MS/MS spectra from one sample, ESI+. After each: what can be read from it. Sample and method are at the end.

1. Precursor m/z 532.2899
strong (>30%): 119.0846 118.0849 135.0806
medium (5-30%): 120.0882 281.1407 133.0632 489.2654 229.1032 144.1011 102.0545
Low-mass fragments fit 144.1011 C7H14NO2+, 119.0846 C9H11+, 102.0545 C4H8NO2+. No formula scored well. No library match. Retention 7.6 min.

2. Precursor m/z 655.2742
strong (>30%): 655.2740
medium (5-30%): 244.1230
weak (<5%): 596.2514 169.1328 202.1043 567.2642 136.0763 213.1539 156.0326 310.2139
Low-mass fragments fit 169.1328 C9H17N2O+. No formula scored well. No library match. Retention 9.7 min.

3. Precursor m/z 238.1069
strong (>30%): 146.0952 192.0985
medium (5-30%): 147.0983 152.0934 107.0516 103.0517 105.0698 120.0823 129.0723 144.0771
Composition C12H16NO4+; not identified further. A better scan would help confirm this. Retention 8.5 min.

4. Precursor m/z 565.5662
strong (>30%): 282.2791 [C18H36NO+] 310.3103 [C20H40NO+]
medium (5-30%): 283.2835 299.3022 311.3151 327.3345 [C20H43N2O+] 133.0658 309.3247 [C20H41N2+] 281.2960 565.5667 [C36H73N2O2+ precursor]
Likely formula C36H72N2O2 ([M+H]+, ion C36H73N2O2+). Retention 8.9 min.
Structure candidates for C36H72N2O2 [M+H]+, most likely first: 0.29 N-[2-(hexadecanoylamino)ethyl]octadecanamide, CCCCCCCCCCCCCCCCCC(=O)NCCNC(=O)CCCCCCCCCCCCCCC; 0.10 N-[4-(hexadecanoylamino)butyl]hexadecanamide, CCCCCCCCCCCCCCCC(=O)NCCCCNC(=O)CCCCCCCCCCCCCCC; 0.61 none of these

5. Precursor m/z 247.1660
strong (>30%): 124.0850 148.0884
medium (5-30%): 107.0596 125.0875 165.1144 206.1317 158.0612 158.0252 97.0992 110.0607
Ion formula probably C12H19N6+. Another ion of the same compound would help confirm this. Some main peaks are unassigned, so the spectrum may be mixed. Retention 8.8 min.

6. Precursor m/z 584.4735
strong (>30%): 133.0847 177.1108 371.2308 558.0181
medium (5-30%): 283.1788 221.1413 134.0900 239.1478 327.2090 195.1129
Likely formula C30H62O9 ([M+NH4]+, ion C30H66NO9+). Retention 9.8 min.

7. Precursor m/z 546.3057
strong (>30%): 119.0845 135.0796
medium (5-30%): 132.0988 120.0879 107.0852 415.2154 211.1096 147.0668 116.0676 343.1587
Low-mass fragments fit 119.0845 C9H11+, 107.0852 C8H11+. No formula scored well. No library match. Retention 7.6 min.

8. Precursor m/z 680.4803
strong (>30%): 495.2657 [C30H40O4P+ (loss of C12H27N)] 551.3271 [C34H48O4P+ (loss of C8H19N)] 607.3892 [C38H56O4P+ (loss of C4H11N)] 552.3311
medium (5-30%): 496.2681 663.4529 [C42H64O4P+ (loss of NH3)] 608.3930 439.2020 [C26H32O4P+] 677.4808 664.4564
Likely Tris(2,4-di-tert-butylphenyl)phosphate, CC(C)(C)c1ccc(OP(=O)(Oc2ccc(C(C)(C)C)cc2C(C)(C)C)Oc2ccc(C(C)(C)C)cc2C(C)(C)C)c(C(C)(C)C)c1 (C42H63O4P, [M+NH4]+). Likely class: Organic phosphoric acids and derivatives. Retention 9.9 min.
Structure candidates for C42H63O4P [M+NH4]+, most likely first: 0.80 Tris(2,4-di-tert-butylphenyl)phosphate, CC(C)(C)c1ccc(OP(=O)(Oc2ccc(C(C)(C)C)cc2C(C)(C)C)Oc2ccc(C(C)(C)C)cc2C(C)(C)C)c(C(C)(C)C)c1; 0.20 none of these

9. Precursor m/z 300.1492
strong (>30%): 183.0917 [C12H11N2+ (loss of C8H7N)] 300.1484 [C20H18N3+ precursor]
medium (5-30%): 184.0946 142.0688 283.1279 160.0757 115.0549 185.0589 182.0843
weak (<5%): 145.0774
Likely formula C20H17N3 ([M+H]+, ion C20H18N3+). A better scan would help confirm this. Retention 8.2 min.

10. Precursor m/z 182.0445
strong (>30%): 154.0501 [C7H8NO3+ (loss of CO)] 136.0388 [C7H6NO2+ (loss of CH2O2)] 108.0433 [C6H6NO+ (loss of C2H2O3)]
medium (5-30%): 155.0531 109.0463 137.0413
weak (<5%): 118.0277 [C7H4NO+ (loss of CH2O2 + H2O)] 126.0543 142.0675 140.0662
Ion formula probably C8H8NO4+. This spectrum alone may not be enough to confirm it. Retention 9.6 min.

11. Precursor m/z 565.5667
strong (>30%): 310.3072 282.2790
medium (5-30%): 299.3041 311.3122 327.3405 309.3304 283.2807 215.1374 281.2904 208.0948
Ion formula probably C36H73N2O2+. Some main peaks are unassigned, so the spectrum may be mixed. Retention 8.9 min.

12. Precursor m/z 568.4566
strong (>30%): 368.3515 [C23H46NO2+] 311.2944 [C20H39O2+] 369.3566
medium (5-30%): 568.4609 [C33H62NO6+ precursor] 123.1154 [C9H15+] 102.0920 282.2816 312.2941 328.3202 [C20H42NO2+] 310.3068
Likely formula C33H61NO6 ([M+H]+, ion C33H62NO6+). Retention 8.4 min.
Structure candidates for C33H61NO6 [M+H]+, most likely first: 0.21 CCCCCCCCCCCCCCCCCC(=O)OCCN1C(C)(C)CC(OC(=O)CCC(=O)O)CC1(C)C (in silico); 0.79 none of these

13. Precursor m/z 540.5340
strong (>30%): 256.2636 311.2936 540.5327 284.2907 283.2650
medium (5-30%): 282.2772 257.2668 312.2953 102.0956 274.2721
Ion formula probably C34H70NO3+. A better scan would help confirm this. Retention 9.7 min.

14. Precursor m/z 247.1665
strong (>30%): 124.0866 [C6H10N3+ (loss of C6H9N3)] 148.0862 [C8H10N3+ (loss of C4H9N3)]
medium (5-30%): 125.0909 189.1154 149.0838 107.0606 [C6H7N2+ (loss of C6H12N4)] 184.0576
weak (<5%): 154.0863 184.0417 136.0755
Ion formula probably C12H19N6+. A better scan would help confirm this. Retention 9.3 min.

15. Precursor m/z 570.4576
strong (>30%): 133.0849 [C6H13O3+] 371.2256 [C16H35O9+ (loss of C13H29N)] 177.1100
medium (5-30%): 221.1366 [C10H21O5+] 283.1815 239.1500 [C13H21NO3+•] 372.2332 115.0743 [C6H11O2+] 283.2730 327.2092
Ion formula probably C29H64NO9+. Retention 9.5 min.

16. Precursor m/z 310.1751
strong (>30%): 264.1703 [C14H22N3O2+ (loss of CH2O2)] 193.0971 [C10H13N2O2+ (loss of C5H11NO2)] 192.0765 [C9H10N3O2+ (loss of C6H14O2)]
medium (5-30%): 264.1205 165.1021 [C9H13N2O+ (loss of C6H11NO3)] 265.1742 265.1533 [C14H21N2O3+ (loss of CH3NO)] 246.1158 194.0955 [C14H12N+ (loss of CH12N2O4)] 221.1182
Ion formula probably C15H24N3O4+. Retention 8.4 min.

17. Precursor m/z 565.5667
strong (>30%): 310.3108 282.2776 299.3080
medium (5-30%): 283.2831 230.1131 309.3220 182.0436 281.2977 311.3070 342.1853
Ion formula probably C36H73N2O2+. Retention 8.7 min.

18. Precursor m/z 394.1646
strong (>30%): 304.1327 [C20H18NO2+ (loss of C3H6O3)] 334.1427 [C21H20NO3+ (loss of C2H4O2)] 258.1282 316.1310 [C21H18NO2+ (loss of C2H6O3)] 156.0797 [C11H10N+] 330.1476 [C22H20NO2+ (loss of CH2O2 + H2O)] 155.0713 [C11H9N+•] 288.1356 [C17H20O4+•]
medium (5-30%): 168.0797 [C12H10N+] 292.1341
Ion formula probably C23H24NO5+. Retention 7.9 min.

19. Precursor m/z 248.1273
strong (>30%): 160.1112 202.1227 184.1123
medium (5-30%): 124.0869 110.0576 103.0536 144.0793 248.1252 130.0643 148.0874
Low-mass fragments fit 160.1112 C11H14N+, 130.0643 C9H8N+, 103.0536 C8H7+. Commonly read as 130.0643 (indole methylene), though other structures fit. No formula scored well. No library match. Retention 7.8 min.

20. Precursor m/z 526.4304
strong (>30%): 133.0862 327.1990 [C14H31O8+ (loss of C13H29N)] 177.1115
medium (5-30%): 239.1440 283.1743 [C12H27O7+] 221.1369 328.1989 195.1238 [C11H17NO2+•] 134.0859 482.2112
Ion formula probably C27H60NO8+. This spectrum alone may not be enough to confirm it. Retention 9.5 min.

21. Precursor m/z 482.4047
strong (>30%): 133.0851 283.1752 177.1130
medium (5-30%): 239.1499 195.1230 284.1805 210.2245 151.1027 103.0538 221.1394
Low-mass fragments fit 133.0851 C6H13O3+, 103.0538 C8H7+. Commonly read as 133.0851 (polyethylene glycol unit), though other structures fit. No formula scored well. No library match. Retention 9.5 min.

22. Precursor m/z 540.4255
strong (>30%): 340.3198 [C21H42NO2+] 283.2619 [C18H35O2+]
medium (5-30%): 341.3230 540.4245 [C31H58NO6+ precursor] 102.0907 [C5H12NO+] 123.1163 [C9H15+] 366.3375 284.2639
weak (<5%): 300.2869 245.1180
Likely formula C31H57NO6 ([M+H]+, ion C31H58NO6+). Likely class: Fatty Acyls. Retention 7.9 min.
Structure candidates for C31H57NO6 [M+H]+, most likely first: 0.23 CCCCCCCCCCCCCCCC(=O)OCCN1C(C)(C)CC(OC(=O)CCC(=O)O)CC1(C)C (in silico); 0.77 none of these

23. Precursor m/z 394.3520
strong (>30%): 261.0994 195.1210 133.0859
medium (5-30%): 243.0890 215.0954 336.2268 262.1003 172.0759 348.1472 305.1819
Ion formula probably C21H48NO5+. Some main peaks are unassigned, so the spectrum may be mixed. Retention 9.6 min.

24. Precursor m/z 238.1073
strong (>30%): 146.0956 [C10H12N+ (loss of C2H4O4)]
medium (5-30%): 192.1036 105.0690 [C8H9+ (loss of C4H7NO4)] 131.0742 192.0688 129.0698 [C10H9+ (loss of C2H7NO4)] 103.0517 147.1006 152.0911 107.0515
Tentatively 1-carboxyethylphenylalanine, CC(NC(Cc1ccccc1)C(=O)O)C(=O)O or a related isomer (C12H15NO4, [M+H]+). A better scan would help confirm this. Retention 8.5 min.
Structure candidates for C12H15NO4 [M+H]+, most likely first: 0.25 1-carboxyethylphenylalanine, CC(NC(Cc1ccccc1)C(=O)O)C(=O)O; 0.75 none of these

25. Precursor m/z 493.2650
strong (>30%): 223.1431 [C12H19N2O2+] 194.1171 [C11H16NO2+] 279.1339
medium (5-30%): 269.1492 [C13H21N2O4+] 224.1463 251.1406 215.1405 195.1190
weak (<5%): 229.1572 [C16H21O+] 280.1343
Likely formula C24H36N4O7 ([M+H]+, ion C24H37N4O7+). Retention 7.2 min.

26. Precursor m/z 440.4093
strong (>30%): 340.3210 [C21H42NO2+ (loss of C6H12O)] 283.2635 440.4090 [C27H54NO3+ precursor]
medium (5-30%): 341.3250 102.0916 [C5H12NO+] 284.2653 300.2914 380.3114
weak (<5%): 438.1953 280.1413
Ion formula probably C27H54NO3+. A better scan would help confirm this. Retention 7.7 min.

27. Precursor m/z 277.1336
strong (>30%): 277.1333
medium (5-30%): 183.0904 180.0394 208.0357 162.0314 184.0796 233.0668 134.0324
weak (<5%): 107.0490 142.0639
Ion formula probably C18H17N2O+. A better scan would help confirm this. Retention 7.5 min.

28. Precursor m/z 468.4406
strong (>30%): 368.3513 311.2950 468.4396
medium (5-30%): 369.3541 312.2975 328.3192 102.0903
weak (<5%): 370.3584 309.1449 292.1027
Composition C29H58NO3+; not identified further. A better scan would help confirm this. Retention 8.2 min.

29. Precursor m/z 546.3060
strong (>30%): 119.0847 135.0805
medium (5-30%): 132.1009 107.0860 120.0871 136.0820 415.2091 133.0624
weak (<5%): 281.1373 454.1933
Low-mass fragments fit 135.0805 C9H11O+, 119.0847 C9H11+. No formula scored well. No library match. Retention 7.5 min.

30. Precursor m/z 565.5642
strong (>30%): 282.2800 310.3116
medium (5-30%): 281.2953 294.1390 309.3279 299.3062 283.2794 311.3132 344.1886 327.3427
Composition C36H73N2O2+; not identified further. A better scan would help confirm this. Retention 8.6 min.

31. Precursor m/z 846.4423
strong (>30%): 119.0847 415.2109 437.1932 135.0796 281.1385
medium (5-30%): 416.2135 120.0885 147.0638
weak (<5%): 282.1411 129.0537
Low-mass fragments fit 135.0796 C9H11O+, 119.0847 C9H11+. No formula scored well. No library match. Retention 7.6 min.

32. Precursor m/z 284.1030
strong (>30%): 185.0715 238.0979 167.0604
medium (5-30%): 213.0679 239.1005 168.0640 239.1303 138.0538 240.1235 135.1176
Ion formula probably C15H14N3O3+. A better scan would help confirm this. Retention 8.2 min.

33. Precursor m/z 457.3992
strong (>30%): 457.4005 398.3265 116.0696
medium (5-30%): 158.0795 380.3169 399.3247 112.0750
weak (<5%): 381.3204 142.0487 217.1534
Composition C26H53N2O4+; not identified further. A better scan would help confirm this. Retention 7.2 min.

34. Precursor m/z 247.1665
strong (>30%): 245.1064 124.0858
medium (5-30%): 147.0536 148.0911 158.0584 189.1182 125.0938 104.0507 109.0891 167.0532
Ion formula probably C12H19N6+. A better scan would help confirm this. Some main peaks are unassigned, so the spectrum may be mixed. Retention 8.2 min.

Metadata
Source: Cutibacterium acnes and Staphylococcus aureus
Mass spectrometer: maXis
This injection: material: culture supernatant; medium: BHI broth, anaerobic; extract: methanol-water (4:1); time: day 10; treatment: coculture; strain: KPA171202 and JE2
Project: C.acnes and S.aureus BHI coculture
Tags: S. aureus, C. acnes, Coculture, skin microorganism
